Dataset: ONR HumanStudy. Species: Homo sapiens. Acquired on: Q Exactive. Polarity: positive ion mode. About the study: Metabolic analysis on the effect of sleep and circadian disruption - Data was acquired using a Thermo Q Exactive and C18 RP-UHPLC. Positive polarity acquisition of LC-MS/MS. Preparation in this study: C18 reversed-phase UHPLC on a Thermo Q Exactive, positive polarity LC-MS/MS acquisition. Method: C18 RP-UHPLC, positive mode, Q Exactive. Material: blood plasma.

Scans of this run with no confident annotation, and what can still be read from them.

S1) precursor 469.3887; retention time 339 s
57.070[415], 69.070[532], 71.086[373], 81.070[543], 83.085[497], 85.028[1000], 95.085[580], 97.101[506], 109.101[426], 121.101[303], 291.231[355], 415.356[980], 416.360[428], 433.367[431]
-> Precursor loses 2 H2O to 433.367, 3 H2O to 415.356. Candidate ion formulas, none certain: C28H53O5+ (score 0.66, explains 90%). If right, neutral C28H52O5, [M+H]+. If C28H53O5+: assigned ions: 433.367 C28H49O3+, 415.356 C28H47O2+, 121.101 C9H13+, 109.101 C8H13+, 97.101 C7H13+, 95.085 C7H11+, 85.028 C4H5O2+, 83.085 C6H11+, 81.070 C6H9+, 71.086 C5H11+, 69.070 C5H9+, 57.070 C4H9+.

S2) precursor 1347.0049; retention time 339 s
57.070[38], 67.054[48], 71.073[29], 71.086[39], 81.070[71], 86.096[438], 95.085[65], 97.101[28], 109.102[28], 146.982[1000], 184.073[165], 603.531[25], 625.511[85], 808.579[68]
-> Low-mass fragments fit 95.085 C7H11+, 86.096 C5H12N+, 81.070 C6H9+.

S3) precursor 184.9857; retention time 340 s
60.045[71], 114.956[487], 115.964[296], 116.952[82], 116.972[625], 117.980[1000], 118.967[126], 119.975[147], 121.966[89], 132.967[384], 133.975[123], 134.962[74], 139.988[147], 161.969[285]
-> Likely inorganic or metal-containing ion.

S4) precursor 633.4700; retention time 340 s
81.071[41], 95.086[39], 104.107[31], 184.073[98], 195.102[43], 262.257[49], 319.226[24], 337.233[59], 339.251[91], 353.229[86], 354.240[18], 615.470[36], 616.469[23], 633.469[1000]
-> Low-mass fragments fit 104.107 C5H14NO+, 95.086 C7H11+, 81.071 C6H9+.

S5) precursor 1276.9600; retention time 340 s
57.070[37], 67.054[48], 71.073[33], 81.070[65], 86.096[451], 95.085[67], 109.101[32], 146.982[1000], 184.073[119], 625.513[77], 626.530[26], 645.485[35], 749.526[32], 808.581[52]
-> Low-mass fragments fit 95.085 C7H11+, 86.096 C5H12N+, 81.070 C6H9+.

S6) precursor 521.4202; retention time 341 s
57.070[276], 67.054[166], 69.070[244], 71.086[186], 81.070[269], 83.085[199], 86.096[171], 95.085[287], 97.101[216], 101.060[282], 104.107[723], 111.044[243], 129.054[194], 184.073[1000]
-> Low-mass fragments fit 104.107 C5H14NO+, 97.101 C7H13+, 95.085 C7H11+, 86.096 C5H12N+, 83.085 C6H11+, 81.070 C6H9+, 71.086 C5H11+, 69.070 C5H9+, 67.054 C5H7+, 57.070 C4H9+.

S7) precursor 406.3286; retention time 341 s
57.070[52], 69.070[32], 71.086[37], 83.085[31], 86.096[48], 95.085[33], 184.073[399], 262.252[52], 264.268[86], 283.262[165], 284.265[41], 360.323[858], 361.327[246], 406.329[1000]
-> Precursor loses CH2O2 to 360.323. Low-mass fragments fit 86.096 C5H12N+, 57.070 C4H9+.

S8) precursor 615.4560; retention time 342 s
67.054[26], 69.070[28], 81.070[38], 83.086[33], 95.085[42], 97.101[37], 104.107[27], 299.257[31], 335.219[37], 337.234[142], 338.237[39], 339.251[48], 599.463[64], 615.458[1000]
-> Low-mass fragments fit 104.107 C5H14NO+, 97.101 C7H13+, 95.085 C7H11+, 83.086 C6H11+, 81.070 C6H9+, 69.070 C5H9+, 67.054 C5H7+. Candidate ion formulas, none certain: C33H63N2O8+ (score 0.16, explains 89%).

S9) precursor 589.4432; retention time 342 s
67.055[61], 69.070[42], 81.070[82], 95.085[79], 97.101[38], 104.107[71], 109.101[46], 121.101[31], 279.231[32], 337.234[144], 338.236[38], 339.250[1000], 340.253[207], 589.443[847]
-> Low-mass fragments fit 104.107 C5H14NO+, 95.085 C7H11+, 81.070 C6H9+, 67.055 C5H7+.

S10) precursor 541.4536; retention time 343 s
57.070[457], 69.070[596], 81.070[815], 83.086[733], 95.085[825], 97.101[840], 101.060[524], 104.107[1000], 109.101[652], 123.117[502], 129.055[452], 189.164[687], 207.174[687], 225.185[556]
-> Low-mass fragments fit 123.117 C9H15+, 109.101 C8H13+, 104.107 C5H14NO+, 97.101 C7H13+, 95.085 C7H11+, 83.086 C6H11+, 81.070 C6H9+, 69.070 C5H9+, 57.070 C4H9+.

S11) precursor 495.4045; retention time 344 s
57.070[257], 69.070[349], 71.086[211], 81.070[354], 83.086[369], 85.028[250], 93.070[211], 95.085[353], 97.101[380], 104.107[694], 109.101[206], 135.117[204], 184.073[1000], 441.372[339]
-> Precursor loses 3 H2O to 441.372. Low-mass fragments fit 135.117 C10H15+, 109.101 C8H13+, 104.107 C5H14NO+, 97.101 C7H13+, 95.085 C7H11+, 93.070 C7H9+, 85.028 C4H5O2+, 83.086 C6H11+, 81.070 C6H9+, 71.086 C5H11+, 69.070 C5H9+, 57.070 C4H9+.

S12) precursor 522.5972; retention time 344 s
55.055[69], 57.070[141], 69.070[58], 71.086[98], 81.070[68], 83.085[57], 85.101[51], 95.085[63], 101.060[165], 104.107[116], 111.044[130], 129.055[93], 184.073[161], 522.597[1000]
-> Low-mass fragments fit 104.107 C5H14NO+, 95.085 C7H11+, 85.101 C6H13+, 83.085 C6H11+, 81.070 C6H9+, 71.086 C5H11+, 69.070 C5H9+, 57.070 C4H9+, 55.055 C4H7+.

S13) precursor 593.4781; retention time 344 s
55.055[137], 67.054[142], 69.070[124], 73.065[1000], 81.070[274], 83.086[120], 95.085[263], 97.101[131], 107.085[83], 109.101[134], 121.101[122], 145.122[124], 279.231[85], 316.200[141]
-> Tentative composition C36H65O6+. A better scan would help confirm this.
Fragment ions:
  55.055: C4H7+
  67.054: C5H7+
  69.070: C5H9+
  73.065: C4H9O+
  81.070: C6H9+
  83.086: C6H11+
  95.085: C7H11+
  97.101: C7H13+
  107.085: C8H11+
  109.101: C8H13+
  121.101: C9H13+
  145.122: C8H17O2+
  279.231: C18H31O2+

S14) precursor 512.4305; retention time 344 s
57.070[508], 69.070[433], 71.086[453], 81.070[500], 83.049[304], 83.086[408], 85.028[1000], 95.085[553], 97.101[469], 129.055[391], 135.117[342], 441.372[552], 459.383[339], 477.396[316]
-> Precursor loses H2O + NH3 to 477.396. Low-mass fragments fit 135.117 C10H15+, 97.101 C7H13+, 95.085 C7H11+, 85.028 C4H5O2+, 83.086 C6H11+, 81.070 C6H9+, 71.086 C5H11+, 69.070 C5H9+, 57.070 C4H9+.

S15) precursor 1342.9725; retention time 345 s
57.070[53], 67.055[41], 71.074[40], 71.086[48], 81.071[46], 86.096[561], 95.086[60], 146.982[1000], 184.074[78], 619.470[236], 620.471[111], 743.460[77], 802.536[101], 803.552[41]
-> Low-mass fragments fit 95.086 C7H11+, 86.096 C5H12N+, 57.070 C4H9+.

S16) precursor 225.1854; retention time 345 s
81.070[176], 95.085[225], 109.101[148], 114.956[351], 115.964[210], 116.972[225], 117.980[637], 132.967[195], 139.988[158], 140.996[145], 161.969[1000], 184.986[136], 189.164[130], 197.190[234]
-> The ion is C14H25O2+. A better scan would help confirm this. Some main peaks are unassigned, so the spectrum may be mixed.

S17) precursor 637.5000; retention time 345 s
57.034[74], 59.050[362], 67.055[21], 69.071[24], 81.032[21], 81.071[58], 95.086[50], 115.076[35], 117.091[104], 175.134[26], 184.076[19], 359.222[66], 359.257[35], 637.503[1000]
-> Low-mass fragments fit 95.086 C7H11+, 81.071 C6H9+, 69.071 C5H9+, 67.055 C5H7+, 59.050 C3H7O+, 57.034 C3H5O+.

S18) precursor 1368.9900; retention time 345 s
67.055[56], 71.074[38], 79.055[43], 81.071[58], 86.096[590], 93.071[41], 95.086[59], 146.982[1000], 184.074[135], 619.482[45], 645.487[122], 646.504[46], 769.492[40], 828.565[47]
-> Low-mass fragments fit 95.086 C7H11+, 86.096 C5H12N+, 81.071 C6H9+, 67.055 C5H7+.

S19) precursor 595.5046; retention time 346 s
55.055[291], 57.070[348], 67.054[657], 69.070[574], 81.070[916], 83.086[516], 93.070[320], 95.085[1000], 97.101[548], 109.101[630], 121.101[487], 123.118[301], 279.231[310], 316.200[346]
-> Candidate ion formulas, none certain: C35H67N2O5+ (score 0.63, explains 92%); C40H67O3+ (score 0.34, explains 87%). If right, neutral C35H66N2O5, [M+H]+. If C35H67N2O5+: fragment formulas: 279.231 C18H31O2+, 121.101 C9H13+, 109.101 C8H13+, 97.101 C7H13+, 95.085 C7H11+, 93.070 C7H9+, 83.086 C6H11+, 81.070 C6H9+, 69.070 C5H9+, 67.054 C5H7+, 57.070 C4H9+, 55.055 C4H7+.

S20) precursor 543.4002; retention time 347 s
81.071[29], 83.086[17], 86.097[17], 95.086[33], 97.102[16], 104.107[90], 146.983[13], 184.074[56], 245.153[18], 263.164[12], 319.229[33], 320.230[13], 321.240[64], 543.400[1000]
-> Low-mass fragments fit 104.107 C5H14NO+, 97.102 C7H13+, 95.086 C7H11+, 86.097 C5H12N+, 83.086 C6H11+, 81.071 C6H9+.

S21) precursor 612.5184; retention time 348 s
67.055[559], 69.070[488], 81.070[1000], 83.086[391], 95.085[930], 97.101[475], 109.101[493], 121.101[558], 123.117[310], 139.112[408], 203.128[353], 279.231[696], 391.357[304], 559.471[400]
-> Probably FA 36:3;O4, C36H66O6, as [M+NH4]+.
Fragment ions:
  67.055: C5H7+
  69.070: C5H9+
  81.070: C6H9+
  83.086: C6H11+
  95.085: C7H11+
  97.101: C7H13+
  109.101: C8H13+
  121.101: C9H13+
  123.117: C9H15+
  139.112: C9H15O+
  203.128: C10H19O4+
  279.231: C18H31O2+
  391.357: C26H47O2+
  559.471: C36H63O4+ loss of 2 H2O + NH3

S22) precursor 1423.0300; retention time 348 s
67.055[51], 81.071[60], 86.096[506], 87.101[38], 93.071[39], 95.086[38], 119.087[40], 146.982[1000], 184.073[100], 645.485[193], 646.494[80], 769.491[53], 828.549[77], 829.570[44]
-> Low-mass fragments fit 86.096 C5H12N+, 81.071 C6H9+, 67.055 C5H7+.

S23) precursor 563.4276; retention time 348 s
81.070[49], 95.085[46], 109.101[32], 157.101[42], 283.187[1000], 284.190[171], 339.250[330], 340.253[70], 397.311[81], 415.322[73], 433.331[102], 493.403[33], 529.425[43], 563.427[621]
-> Tentative composition C32H60NaO6+. Another ion of the same compound would help confirm this.
Fragment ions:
  81.070: C6H9+
  95.085: C7H11+
  157.101: C12H13+
  283.187: C14H28NaO4+
  339.250: C18H36NaO4+
  433.331: C25H46NaO4+
  563.427: C32H60NaO6+ precursor

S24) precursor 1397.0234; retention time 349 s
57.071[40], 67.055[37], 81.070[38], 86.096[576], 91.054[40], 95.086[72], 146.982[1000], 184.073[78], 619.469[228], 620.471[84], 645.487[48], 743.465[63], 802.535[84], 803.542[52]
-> Low-mass fragments fit 95.086 C7H11+, 86.096 C5H12N+.

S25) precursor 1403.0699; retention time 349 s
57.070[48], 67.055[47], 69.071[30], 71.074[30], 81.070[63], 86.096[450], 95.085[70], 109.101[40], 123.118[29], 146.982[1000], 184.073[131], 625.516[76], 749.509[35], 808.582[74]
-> Low-mass fragments fit 95.085 C7H11+, 86.096 C5H12N+, 81.070 C6H9+.

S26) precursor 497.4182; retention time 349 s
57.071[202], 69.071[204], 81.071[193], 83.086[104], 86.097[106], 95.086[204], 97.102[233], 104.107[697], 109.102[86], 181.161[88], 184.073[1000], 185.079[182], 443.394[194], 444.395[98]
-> Low-mass fragments fit 109.102 C8H13+, 104.107 C5H14NO+, 95.086 C7H11+, 86.097 C5H12N+, 83.086 C6H11+, 81.071 C6H9+, 69.071 C5H9+, 57.071 C4H9+.

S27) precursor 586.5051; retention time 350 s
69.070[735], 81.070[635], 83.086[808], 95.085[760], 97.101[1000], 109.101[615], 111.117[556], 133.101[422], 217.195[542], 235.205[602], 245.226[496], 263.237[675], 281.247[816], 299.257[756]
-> Tentative composition C34H68NO6+.
Fragment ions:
  69.070: C5H9+
  81.070: C6H9+
  83.086: C6H11+
  95.085: C7H11+
  97.101: C7H13+
  109.101: C8H13+
  111.117: C8H15+
  133.101: C10H13+
  217.195: C16H25+
  235.205: C16H27O+
  245.226: C18H29+
  263.237: C18H31O+
  281.247: C18H33O2+
  299.257: C18H35O3+

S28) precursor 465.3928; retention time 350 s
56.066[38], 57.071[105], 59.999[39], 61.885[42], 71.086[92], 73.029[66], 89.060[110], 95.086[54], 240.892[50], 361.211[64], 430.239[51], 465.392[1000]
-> Ion C27H54NaO4+, likely [M+Na]+ of C27H54O4; structure open. Another ion of the same compound would help confirm this.
Fragment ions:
  57.071: C4H9+
  71.086: C5H11+
  73.029: C3H5O2+
  95.086: C7H11+
  465.392: C27H54NaO4+ precursor

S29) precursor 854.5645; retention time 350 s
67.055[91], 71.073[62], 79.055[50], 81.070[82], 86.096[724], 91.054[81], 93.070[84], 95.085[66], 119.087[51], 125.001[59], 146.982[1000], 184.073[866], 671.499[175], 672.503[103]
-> Probably PC 40:7, C48H82NO8P, as [M+Na]+. Another ion of the same compound would help confirm this.
Fragment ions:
  67.055: C5H7+
  79.055: C6H7+
  81.070: C6H9+
  86.096: C5H12N+
  91.054: C7H7+
  93.070: C7H9+
  95.085: C7H11+
  146.982: C2H5NaO4P+
